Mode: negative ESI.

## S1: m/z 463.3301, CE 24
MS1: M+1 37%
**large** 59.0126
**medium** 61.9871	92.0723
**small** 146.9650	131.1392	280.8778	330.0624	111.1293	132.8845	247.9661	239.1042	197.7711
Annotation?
Candidate ion formulas, none certain: C25H43N4O4-, score 0.09. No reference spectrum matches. Retention 767 s.

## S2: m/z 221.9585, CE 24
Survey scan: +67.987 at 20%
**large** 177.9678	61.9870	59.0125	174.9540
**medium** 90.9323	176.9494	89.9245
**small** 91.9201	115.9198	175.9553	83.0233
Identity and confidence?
Reads as inorganic or metal-containing ion. Retention 769 s.

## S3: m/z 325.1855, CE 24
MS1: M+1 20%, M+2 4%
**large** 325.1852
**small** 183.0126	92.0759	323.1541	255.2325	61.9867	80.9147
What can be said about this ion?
Ion formula C18H29O3S-; adduct and structure open. Retention 766 s.

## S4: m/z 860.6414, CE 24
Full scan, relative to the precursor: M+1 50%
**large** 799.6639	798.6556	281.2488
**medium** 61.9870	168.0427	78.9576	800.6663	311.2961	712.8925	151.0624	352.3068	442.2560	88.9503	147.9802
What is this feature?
Ion formula C47H91NO10P-; adduct and structure open. Retention 769 s.

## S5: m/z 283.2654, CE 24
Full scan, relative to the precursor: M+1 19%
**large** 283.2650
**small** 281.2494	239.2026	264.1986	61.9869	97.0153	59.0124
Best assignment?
Ion formula C18H35O2-; adduct and structure open. May be an in-source fragment. Retention 773 s.

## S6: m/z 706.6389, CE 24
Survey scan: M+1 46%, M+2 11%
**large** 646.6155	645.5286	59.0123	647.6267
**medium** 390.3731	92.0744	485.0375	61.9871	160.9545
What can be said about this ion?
Ion formula C44H84NO5-; adduct and structure open. Much of the strong signal is not assigned to this ion. Retention 768 s.

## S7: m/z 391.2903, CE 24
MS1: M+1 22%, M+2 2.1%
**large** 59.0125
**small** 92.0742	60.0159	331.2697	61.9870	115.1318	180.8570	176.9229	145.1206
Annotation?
Candidate ion formulas, none certain: C21H43O4S-, score 0.18. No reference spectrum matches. Retention 773 s.

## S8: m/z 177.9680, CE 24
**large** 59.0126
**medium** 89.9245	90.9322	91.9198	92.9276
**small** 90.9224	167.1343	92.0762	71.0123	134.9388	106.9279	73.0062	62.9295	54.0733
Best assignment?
Reads as inorganic or metal-containing ion. Retention 773 s.

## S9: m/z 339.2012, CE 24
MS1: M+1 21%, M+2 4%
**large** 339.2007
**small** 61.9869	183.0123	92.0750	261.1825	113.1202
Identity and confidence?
Tentative composition C19H31O3S-. A better scan would help confirm this. Retention 776 s.

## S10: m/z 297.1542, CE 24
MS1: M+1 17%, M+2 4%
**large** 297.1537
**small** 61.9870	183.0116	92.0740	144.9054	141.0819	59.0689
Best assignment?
Ion formula C16H25O3S-; adduct and structure open. Retention 769 s.

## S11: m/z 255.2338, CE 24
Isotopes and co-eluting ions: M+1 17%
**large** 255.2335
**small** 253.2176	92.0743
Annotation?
Tentative composition C16H31O2-. May be an in-source fragment. Retention 770 s.

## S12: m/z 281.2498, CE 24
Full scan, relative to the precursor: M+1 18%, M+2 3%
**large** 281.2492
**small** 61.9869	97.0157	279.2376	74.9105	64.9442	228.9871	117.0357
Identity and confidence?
Tentative composition C18H33O2-. A better scan would help confirm this. Retention 770 s.

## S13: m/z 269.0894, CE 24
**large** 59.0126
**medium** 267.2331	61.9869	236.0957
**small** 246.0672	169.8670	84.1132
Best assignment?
Candidate ion formulas, none certain: C10H21O4S2-, score 0.10; C9H17O9-, score 0.08. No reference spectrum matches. The spectrum may be mixed. Retention 767 s.

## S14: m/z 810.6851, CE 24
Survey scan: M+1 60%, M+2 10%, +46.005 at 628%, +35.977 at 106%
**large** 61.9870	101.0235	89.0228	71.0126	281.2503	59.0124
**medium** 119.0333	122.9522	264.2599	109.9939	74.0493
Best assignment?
Tentative composition C48H92NO8-. Retention 776 s.

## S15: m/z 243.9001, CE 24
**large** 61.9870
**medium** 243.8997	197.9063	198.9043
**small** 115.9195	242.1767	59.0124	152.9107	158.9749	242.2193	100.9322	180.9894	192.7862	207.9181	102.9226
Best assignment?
Reads as inorganic or metal-containing ion. Retention 767 s.

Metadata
Source: Homo sapiens
Mass spectrometer: Thermo Q Exactive Orbitrap
Genotype: IFITM3 overexpression
Strain: K562
Material: cultured cells
Run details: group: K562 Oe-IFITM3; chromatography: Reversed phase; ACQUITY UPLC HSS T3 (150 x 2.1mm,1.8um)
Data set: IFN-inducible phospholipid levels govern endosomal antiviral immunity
